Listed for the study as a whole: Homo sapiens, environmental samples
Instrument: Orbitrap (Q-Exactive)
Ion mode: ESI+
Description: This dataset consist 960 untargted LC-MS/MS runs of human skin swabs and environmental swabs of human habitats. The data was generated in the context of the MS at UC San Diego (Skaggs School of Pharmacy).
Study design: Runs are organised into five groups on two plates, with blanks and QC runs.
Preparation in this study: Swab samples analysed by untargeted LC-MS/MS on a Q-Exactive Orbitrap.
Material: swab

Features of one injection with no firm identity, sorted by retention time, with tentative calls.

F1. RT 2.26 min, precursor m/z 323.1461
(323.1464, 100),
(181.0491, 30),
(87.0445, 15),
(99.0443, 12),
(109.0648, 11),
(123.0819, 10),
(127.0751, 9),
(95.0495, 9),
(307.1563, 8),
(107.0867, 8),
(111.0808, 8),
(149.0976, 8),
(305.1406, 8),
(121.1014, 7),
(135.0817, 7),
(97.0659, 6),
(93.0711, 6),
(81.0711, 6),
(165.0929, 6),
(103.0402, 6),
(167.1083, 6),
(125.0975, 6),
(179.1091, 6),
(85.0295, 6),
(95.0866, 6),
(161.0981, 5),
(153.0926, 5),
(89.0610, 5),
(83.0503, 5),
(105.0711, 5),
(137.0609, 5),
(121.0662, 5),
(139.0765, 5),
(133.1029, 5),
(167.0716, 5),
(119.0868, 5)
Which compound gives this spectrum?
The ion is C15H24NaO6+. This scan alone may not settle the call.

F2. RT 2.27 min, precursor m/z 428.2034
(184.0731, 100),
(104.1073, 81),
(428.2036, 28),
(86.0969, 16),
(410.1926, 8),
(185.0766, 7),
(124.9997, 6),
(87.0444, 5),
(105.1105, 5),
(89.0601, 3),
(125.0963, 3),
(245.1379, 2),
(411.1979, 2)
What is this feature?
Probably LPC 9:1;O2, C17H34NO9P, as [M+H]+.
Annotated peaks: 86.0969 = C5H12N+ | 87.0444 = C4H7O2+ | 104.1073 = C5H14NO+ | 124.9997 = C2H6O4P+ | 184.0731 = C5H15NO4P+ | 410.1926 = C17H33NO8P+ | 428.2036 = C17H35NO9P+ precursor

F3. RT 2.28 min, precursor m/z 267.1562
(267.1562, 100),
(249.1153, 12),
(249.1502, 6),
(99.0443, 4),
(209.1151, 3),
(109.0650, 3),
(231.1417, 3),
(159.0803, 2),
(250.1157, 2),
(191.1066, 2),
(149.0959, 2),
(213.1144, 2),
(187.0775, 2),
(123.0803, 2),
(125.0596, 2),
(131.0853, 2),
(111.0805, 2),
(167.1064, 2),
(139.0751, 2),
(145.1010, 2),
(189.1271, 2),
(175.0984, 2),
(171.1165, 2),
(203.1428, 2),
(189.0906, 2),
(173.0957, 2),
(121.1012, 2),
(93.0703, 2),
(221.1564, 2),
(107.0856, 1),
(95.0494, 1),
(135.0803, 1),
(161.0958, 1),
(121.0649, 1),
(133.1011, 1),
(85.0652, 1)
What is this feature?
Tentative composition C13H24NaO4+. This spectrum alone may not be enough to confirm it.
Annotated peaks: 85.0652 = C5H9O+ | 93.0703 = C7H9+ | 95.0494 = C6H7O+ | 99.0443 = C5H7O2+ | 107.0856 = C8H11+ | 109.0650 = C7H9O+ | 111.0805 = C7H11O+ | 121.0649 = C8H9O+ | 121.1012 = C9H13+ | 123.0803 = C8H11O+ | 125.0596 = C7H9O2+ | 131.0853 = C10H11+ | 135.0803 = C9H11O+ | 139.0751 = C8H11O2+ | 145.1010 = C11H13+ | 149.0959 = C10H13O+ | 161.0958 = C11H13O+ | 167.1064 = C10H15O2+ | 171.1165 = C13H15+ | 189.1271 = C13H17O+ | 209.1151 = C10H18NaO3+ | 267.1562 = C13H24NaO4+ precursor

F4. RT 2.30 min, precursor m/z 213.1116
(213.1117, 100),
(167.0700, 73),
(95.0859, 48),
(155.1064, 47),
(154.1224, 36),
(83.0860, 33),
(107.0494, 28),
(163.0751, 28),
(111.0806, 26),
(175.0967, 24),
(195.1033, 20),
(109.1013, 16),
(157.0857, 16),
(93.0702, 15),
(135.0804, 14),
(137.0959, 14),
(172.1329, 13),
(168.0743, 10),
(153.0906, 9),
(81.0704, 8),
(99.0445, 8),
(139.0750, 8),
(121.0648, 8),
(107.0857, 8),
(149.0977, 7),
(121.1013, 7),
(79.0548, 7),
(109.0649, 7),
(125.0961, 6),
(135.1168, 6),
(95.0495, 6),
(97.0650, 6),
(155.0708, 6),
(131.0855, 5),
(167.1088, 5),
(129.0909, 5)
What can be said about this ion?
Ion C11H17O4+, likely [M+H]+ of C11H16O4; structure open.
Annotated peaks: 79.0548 = C6H7+ | 81.0704 = C6H9+ | 83.0860 = C6H11+ | 93.0702 = C7H9+ | 95.0495 = C6H7O+ | 95.0859 = C7H11+ | 97.0650 = C6H9O+ | 99.0445 = C5H7O2+ | 107.0494 = C7H7O+ | 107.0857 = C8H11+ | 109.0649 = C7H9O+ | 109.1013 = C8H13+ | 111.0806 = C7H11O+ | 121.0648 = C8H9O+ | 121.1013 = C9H13+ | 125.0961 = C8H13O+ | 129.0909 = C7H13O2+ | 131.0855 = C10H11+ | 135.0804 = C9H11O+ | 135.1168 = C10H15+ | 137.0959 = C9H13O+ | 139.0750 = C8H11O2+ | 153.0906 = C9H13O2+ | 155.0708 = C8H11O3+ | 155.1064 = C9H15O2+ | 157.0857 = C8H13O3+ | 163.0751 = C10H11O2+ | 167.0700 = C9H11O3+ | 175.0967 = C8H15O4+ | 213.1117 = C11H17O4+ precursor
Structure candidates for C11H16O4 [M+H]+, most likely first: 4-(3-hydroxypropyl)-2,6-dimethoxyphenol, COc1cc(CCCO)cc(OC)c1O 0.14 | something else 0.86

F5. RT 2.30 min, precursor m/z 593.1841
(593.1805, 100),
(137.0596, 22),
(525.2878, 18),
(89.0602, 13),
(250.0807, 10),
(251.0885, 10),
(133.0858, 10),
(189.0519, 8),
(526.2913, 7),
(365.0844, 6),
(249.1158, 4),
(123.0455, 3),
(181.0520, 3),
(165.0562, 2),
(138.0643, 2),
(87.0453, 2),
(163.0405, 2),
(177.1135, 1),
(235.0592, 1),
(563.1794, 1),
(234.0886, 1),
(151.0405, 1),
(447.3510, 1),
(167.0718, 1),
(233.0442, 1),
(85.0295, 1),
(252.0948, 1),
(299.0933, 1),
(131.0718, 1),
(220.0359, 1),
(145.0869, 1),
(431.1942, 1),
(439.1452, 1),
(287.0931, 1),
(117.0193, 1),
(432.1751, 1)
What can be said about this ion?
Ion C26H34NaO14+, likely [M+Na]+ of C26H34O14; structure open.
Annotated peaks: 89.0602 = C4H9O2+ | 137.0596 = C8H9O2+ | 189.0519 = C9H10NaO3+ | 233.0442 = C12H9O5+ | 235.0592 = C12H11O5+ | 250.0807 = C11H15NaO5+• | 251.0885 = C11H16NaO5+ | 365.0844 = C15H18NaO9+ | 593.1805 = C26H34NaO14+ precursor

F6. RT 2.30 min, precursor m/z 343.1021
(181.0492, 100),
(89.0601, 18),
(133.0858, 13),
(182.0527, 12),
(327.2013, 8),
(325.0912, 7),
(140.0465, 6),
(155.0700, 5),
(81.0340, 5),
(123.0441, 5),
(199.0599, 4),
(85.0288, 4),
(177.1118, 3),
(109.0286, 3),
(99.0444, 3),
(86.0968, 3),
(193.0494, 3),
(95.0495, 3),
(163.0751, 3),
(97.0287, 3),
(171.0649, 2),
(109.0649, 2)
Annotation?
[M+H-H2O]+ of C15H20O10; a weak lead is COc1cc(C(=O)OCC2OC(O)C(O)C(O)C2O)cc(OC)c1O or something close to it.
Annotated peaks: 81.0340 = C5H5O+ | 85.0288 = C4H5O2+ | 89.0601 = C4H9O2+ | 123.0441 = C7H7O2+ | 155.0700 = C8H11O3+ | 181.0492 = C9H9O4+ | 199.0599 = C9H11O5+ | 325.0912 = C15H17O8+
Structure candidates for C15H20O10 [M+H-H2O]+, most likely first: COc1cc(C(=O)OCC2OC(O)C(O)C(O)C2O)cc(OC)c1O 0.38 | Benzoic acid + 1O, 2MeO, O-Hex, COc1cc(C(=O)OC2OC(CO)C(O)C(O)C2O)cc(OC)c1O 0.09 | something else 0.53

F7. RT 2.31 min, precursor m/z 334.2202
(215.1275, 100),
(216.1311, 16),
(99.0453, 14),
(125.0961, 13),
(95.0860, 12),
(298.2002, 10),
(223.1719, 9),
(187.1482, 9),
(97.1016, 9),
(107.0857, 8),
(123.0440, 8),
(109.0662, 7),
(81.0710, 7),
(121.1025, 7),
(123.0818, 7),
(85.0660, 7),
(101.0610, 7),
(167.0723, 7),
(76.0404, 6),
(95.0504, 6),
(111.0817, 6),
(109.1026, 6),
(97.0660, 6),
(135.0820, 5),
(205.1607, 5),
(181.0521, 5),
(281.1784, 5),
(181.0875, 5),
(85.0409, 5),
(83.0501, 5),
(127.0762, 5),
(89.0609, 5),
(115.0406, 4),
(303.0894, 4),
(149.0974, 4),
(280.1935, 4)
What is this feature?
Small ions: 125.0961 C8H13O+, 123.0440 C7H7O2+, 107.0857 C8H11+, 97.1016 C7H13+, 95.0860 C7H11+. No formula scored well. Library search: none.

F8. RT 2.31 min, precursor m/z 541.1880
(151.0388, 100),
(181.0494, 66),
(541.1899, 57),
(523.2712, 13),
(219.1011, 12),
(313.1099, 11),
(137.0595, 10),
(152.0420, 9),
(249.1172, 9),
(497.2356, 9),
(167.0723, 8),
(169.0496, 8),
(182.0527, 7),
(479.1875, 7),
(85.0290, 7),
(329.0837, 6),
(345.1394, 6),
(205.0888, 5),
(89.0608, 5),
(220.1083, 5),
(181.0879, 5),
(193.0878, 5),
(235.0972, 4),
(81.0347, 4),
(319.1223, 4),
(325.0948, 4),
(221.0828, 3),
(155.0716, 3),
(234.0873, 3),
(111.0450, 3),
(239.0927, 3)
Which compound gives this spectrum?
Tentative composition C23H34NaO13+.
Annotated peaks: 85.0290 = C4H5O2+ | 137.0595 = C8H9O2+ | 151.0388 = C8H7O3+ | 169.0496 = C8H9O4+ | 181.0494 = C9H9O4+ | 219.1011 = C13H15O3+ | 235.0972 = C13H15O4+ | 319.1223 = C10H23O11+ | 329.0837 = C12H18NaO9+ | 345.1394 = C12H25O11+ | 479.1875 = C22H32NaO10+ | 541.1899 = C23H34NaO13+ precursor

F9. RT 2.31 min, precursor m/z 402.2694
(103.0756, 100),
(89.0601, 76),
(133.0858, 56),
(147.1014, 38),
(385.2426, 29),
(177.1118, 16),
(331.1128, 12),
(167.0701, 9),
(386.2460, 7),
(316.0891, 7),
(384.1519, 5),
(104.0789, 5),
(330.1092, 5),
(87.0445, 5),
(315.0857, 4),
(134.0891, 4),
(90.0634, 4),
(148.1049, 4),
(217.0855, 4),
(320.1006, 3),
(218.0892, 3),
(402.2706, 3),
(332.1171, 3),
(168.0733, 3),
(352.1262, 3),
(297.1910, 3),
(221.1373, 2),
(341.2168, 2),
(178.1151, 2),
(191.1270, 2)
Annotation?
Likely COCCOCCOCCOCCOCCOCCOCCOCCO (C17H36O9, [M+NH4]+). Class: Organooxygen compounds.
Annotated peaks: 87.0445 = C4H7O2+ | 89.0601 = C4H9O2+ | 103.0756 = C5H11O2+ (*CCOCCOC) | 147.1014 = C7H15O3+ (*CCOCCOCCOC) | 167.0701 = C9H11O3+ | 177.1118 = C8H17O4+ | 385.2426 = C17H37O9+ | 402.2706 = C17H40NO9+ precursor
Structure candidates for C17H36O9 [M+NH4]+, most likely first: COCCOCCOCCOCCOCCOCCOCCOCCO 0.76 | something else 0.24

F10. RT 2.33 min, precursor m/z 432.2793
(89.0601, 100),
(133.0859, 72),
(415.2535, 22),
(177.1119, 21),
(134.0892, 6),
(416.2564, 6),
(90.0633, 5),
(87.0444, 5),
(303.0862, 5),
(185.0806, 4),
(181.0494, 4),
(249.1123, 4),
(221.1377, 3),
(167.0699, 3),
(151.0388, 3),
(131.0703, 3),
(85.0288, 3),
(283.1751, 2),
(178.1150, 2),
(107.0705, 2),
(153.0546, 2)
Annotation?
Likely Nonaethylene glycol, OCCOCCOCCOCCOCCOCCOCCOCCOCCO (C18H38O10, [M+NH4]+). Class: Organooxygen compounds.
Annotated peaks: 87.0444 = C4H7O2+ | 89.0601 = C4H9O2+ (*CCOCCO) | 177.1119 = C8H17O4+ (*CCOCCOCCOCCO) | 185.0806 = C9H13O4+ | 415.2535 = C18H39O10+
Structure candidates for C18H38O10 [M+NH4]+, most likely first: Nonaethylene glycol, OCCOCCOCCOCCOCCOCCOCCOCCOCCO 0.86 | something else 0.14

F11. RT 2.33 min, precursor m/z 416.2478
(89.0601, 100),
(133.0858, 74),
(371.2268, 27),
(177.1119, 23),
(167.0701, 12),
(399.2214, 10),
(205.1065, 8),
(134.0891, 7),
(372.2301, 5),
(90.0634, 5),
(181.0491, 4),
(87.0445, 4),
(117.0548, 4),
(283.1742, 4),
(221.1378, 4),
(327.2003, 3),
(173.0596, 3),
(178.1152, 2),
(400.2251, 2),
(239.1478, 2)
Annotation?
Ion C17H38NO10+, likely [M+NH4]+ of C17H34O10; structure open.
Annotated peaks: 87.0445 = C4H7O2+ | 89.0601 = C4H9O2+ | 167.0701 = C9H11O3+ | 177.1119 = C8H17O4+ | 181.0491 = C9H9O4+ | 205.1065 = C9H17O5+ | 371.2268 = C16H35O9+ | 399.2214 = C17H35O10+
Structure candidates for C17H34O10 [M+NH4]+, most likely first: O=C(O)CCOCCOCCOCCOCCOCCOCCOCCO 0.17 | O=COCCOCCOCCOCCOCCOCCOCCOCCO (in silico) 0.08 | something else 0.75

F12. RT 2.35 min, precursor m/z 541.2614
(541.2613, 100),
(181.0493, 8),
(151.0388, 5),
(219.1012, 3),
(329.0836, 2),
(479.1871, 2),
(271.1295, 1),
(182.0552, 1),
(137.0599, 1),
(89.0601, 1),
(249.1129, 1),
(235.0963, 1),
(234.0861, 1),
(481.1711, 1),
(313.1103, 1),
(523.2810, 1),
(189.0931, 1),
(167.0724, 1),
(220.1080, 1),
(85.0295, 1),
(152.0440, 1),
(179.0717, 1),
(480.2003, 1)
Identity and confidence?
Likely undecaethylene glycol, OCCOCCOCCOCCOCCOCCOCCOCCOCCOCCOCCO (C22H46O12, [M+K]+). Class: Organooxygen compounds. This ion alone may not settle the call.
Annotated peaks: 89.0601 = C4H9O2+ (*CCOCCO) | 137.0599 = C8H9O2+ | 151.0388 = C8H7O3+ | 181.0493 = C9H9O4+ | 219.1012 = C13H15O3+ | 235.0963 = C13H15O4+ | 249.1129 = C14H17O4+ | 271.1295 = C12H24KO4+ | 479.1871 = C19H36KO11+ | 541.2613 = C22H46KO12+ precursor

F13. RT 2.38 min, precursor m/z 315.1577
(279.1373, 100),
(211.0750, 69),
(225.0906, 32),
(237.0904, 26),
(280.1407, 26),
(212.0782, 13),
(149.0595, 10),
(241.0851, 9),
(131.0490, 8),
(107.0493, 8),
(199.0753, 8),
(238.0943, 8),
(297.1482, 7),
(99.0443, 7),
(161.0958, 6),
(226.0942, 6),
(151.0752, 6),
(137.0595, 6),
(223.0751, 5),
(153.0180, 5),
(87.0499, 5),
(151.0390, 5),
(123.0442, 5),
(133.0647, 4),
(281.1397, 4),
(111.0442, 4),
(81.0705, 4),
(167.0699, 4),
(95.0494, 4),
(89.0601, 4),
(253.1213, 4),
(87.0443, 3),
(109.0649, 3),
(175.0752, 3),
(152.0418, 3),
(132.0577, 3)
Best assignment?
[M+H]+ of C19H22O4; a weak lead is Oc1ccc2cc1Oc1ccc(cc1)CCC(O)CC(O)CC2 or something close to it.
Annotated peaks: 81.0705 = C6H9+ | 99.0443 = C5H7O2+ | 107.0493 = C7H7O+ | 111.0442 = C6H7O2+ | 123.0442 = C7H7O2+ | 131.0490 = C9H7O+ | 133.0647 = C9H9O+ | 137.0595 = C8H9O2+ | 149.0595 = C9H9O2+ | 151.0390 = C8H7O3+ | 151.0752 = C9H11O2+ | 153.0180 = C7H5O4+ | 161.0958 = C11H13O+ | 199.0753 = C13H11O2+ | 211.0750 = C14H11O2+ | 225.0906 = C15H13O2+ | 237.0904 = C16H13O2+ | 241.0851 = C15H13O3+ | 279.1373 = C19H19O2+ | 297.1482 = C19H21O3+
Structure candidates for C19H22O4 [M+H]+, most likely first: Oc1ccc2cc1Oc1ccc(cc1)CCC(O)CC(O)CC2 0.28 | Oc1ccc2cc1Oc1ccc(cc1)CCCCC(O)C(O)C2 (in silico) 0.04 | Oc1ccc2cc1Oc1ccc(cc1)C(O)CCCC(O)CC2 0.04 | Oc1ccc2cc1Oc1ccc(cc1)C(O)CC(O)CCCC2 0.03 | something else 0.61

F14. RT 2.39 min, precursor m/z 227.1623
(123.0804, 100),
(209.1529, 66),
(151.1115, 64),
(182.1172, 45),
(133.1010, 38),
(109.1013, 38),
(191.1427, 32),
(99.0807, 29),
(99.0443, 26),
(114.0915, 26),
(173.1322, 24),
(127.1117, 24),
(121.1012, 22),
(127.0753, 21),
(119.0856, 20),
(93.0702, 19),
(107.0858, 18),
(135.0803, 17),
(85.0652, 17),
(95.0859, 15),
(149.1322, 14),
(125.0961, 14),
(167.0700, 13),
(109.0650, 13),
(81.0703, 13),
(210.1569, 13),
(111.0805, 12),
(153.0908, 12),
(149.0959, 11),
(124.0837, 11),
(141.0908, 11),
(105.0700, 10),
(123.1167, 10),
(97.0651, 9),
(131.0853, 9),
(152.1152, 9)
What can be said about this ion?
Mass differences fit H2O to 209.1529. Small ions: 151.1115 C10H15O+, 149.1322 C11H17+, 141.0908 C8H13O2+, 127.1117 C8H15O+, 127.0753 C7H11O2+, 125.0961 C8H13O+, 123.1167 C9H15+, 123.0804 C8H11O+, 121.1012 C9H13+, 111.0805 C7H11O+. No formula scored well. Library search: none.

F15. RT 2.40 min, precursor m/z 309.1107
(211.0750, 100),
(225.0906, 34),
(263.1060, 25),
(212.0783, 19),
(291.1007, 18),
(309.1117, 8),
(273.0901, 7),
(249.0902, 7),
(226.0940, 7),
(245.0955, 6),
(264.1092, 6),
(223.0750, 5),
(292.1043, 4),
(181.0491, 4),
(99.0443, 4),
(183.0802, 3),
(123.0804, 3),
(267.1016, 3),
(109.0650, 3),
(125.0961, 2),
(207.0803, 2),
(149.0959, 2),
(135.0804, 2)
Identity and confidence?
Tentative composition C19H17O4+.
Annotated peaks: 181.0491 = C9H9O4+ | 211.0750 = C14H11O2+ | 223.0750 = C15H11O2+ | 225.0906 = C15H13O2+ | 245.0955 = C18H13O+ | 249.0902 = C17H13O2+ | 263.1060 = C18H15O2+ | 273.0901 = C19H13O2+ | 291.1007 = C19H15O3+ | 309.1117 = C19H17O4+ precursor
Structure candidates for C19H16O4 [M+H]+, most likely first: O=C1C=Cc2ccc(O)c(c2)-c2cc(ccc2O)CCC(=O)C1 (in silico) 0.07 | O=C1C=CC(=O)Cc2ccc(O)c(c2)-c2cc(ccc2O)CC1 (in silico) 0.04 | something else 0.89

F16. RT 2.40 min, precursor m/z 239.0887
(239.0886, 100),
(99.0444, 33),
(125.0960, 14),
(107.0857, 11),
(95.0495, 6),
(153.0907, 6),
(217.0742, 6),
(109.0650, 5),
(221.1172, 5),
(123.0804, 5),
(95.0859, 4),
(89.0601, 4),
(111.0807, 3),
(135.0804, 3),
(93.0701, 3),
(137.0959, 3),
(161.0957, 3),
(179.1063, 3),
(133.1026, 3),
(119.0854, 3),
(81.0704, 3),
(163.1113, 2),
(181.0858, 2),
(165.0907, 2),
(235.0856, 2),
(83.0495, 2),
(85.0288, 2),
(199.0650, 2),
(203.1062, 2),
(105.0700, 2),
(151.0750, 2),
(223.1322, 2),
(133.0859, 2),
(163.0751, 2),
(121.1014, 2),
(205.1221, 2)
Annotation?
Ion C10H16NaO5+, likely [M+Na]+ of C10H16O5; structure open.
Annotated peaks: 81.0704 = C6H9+ | 83.0495 = C5H7O+ | 85.0288 = C4H5O2+ | 89.0601 = C4H9O2+ | 93.0701 = C7H9+ | 95.0495 = C6H7O+ | 95.0859 = C7H11+ | 99.0444 = C5H7O2+ | 105.0700 = C8H9+ | 107.0857 = C8H11+ | 109.0650 = C7H9O+ | 111.0807 = C7H11O+ | 119.0854 = C9H11+ | 121.1014 = C9H13+ | 123.0804 = C8H11O+ | 125.0960 = C8H13O+ | 135.0804 = C9H11O+ | 137.0959 = C9H13O+ | 151.0750 = C9H11O2+ | 153.0907 = C9H13O2+ | 163.0751 = C10H11O2+ | 165.0907 = C10H13O2+ | 181.0858 = C10H13O3+ | 239.0886 = C10H16NaO5+ precursor
